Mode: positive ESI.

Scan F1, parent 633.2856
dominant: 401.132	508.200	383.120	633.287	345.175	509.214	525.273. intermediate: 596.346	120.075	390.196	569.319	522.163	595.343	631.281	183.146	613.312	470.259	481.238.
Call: No confident match or formula. Observed at 5.5 min.

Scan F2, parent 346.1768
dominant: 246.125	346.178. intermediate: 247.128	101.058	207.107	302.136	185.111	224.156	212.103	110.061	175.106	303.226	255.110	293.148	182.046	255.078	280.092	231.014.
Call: Tentative formulas, best first: C18H24N3O4+, score 0.19. Observed at 5.6 min.

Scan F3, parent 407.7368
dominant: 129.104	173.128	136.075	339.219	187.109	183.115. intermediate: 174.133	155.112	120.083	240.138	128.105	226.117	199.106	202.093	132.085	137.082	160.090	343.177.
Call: Fragments with one fitting formula: 129.104 C6H13N2O+. Observed at 3.2 min.

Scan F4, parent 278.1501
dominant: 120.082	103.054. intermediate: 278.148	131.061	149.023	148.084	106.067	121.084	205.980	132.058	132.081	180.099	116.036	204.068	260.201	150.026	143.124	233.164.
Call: Tentative formulas, best first: C14H20N3O3+, score 0.70. Top candidate: [M+H]+ of C14H19N3O3. Under C14H20N3O3+: main product ions: 149.023 C8H5O3+, 132.081 C9H10N+, 131.061 C8H7N2+, 120.082 C8H10N+, 103.054 C8H7+. Observed at 3.0 min.

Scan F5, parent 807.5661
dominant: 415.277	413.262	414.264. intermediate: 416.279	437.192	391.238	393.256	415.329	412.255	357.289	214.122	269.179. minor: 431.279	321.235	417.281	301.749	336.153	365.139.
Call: Tentative composition C48H80NaO8+. This scan alone may not settle the call. Confidence 0.87. Observed at 7.8 min.
Assigned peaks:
  365.139: C22H21O5+
  413.262: C24H38NaO4+
  415.277: C24H40NaO4+

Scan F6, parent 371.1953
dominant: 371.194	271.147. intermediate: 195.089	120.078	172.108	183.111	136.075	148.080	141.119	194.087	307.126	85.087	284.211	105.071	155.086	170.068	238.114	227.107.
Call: Tentative formulas, best first: C18H31N2O4S+, score 0.09. Observed at 4.4 min.

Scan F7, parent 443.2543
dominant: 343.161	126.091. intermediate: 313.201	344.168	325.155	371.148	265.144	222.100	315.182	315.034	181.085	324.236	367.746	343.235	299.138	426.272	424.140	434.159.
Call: Tentative formulas, best first: C25H35N2O5+, score 0.11. Observed at 6.3 min.

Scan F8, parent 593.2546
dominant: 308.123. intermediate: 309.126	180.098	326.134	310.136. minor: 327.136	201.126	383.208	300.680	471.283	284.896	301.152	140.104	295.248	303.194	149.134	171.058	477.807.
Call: Tentative composition C34H38N2NaO6+. This scan alone may not settle the call. Confidence 0.81. Observed at 7.6 min.
Assigned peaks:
  180.098: C8H15NNaO2+
  308.123: C17H19NNaO3+

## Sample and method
Organism or sample type: Homo sapiens
Instrument: maXis
Study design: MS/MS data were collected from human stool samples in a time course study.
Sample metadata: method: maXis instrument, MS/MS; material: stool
Dataset: Human Stool Study from Human Stool
Accession: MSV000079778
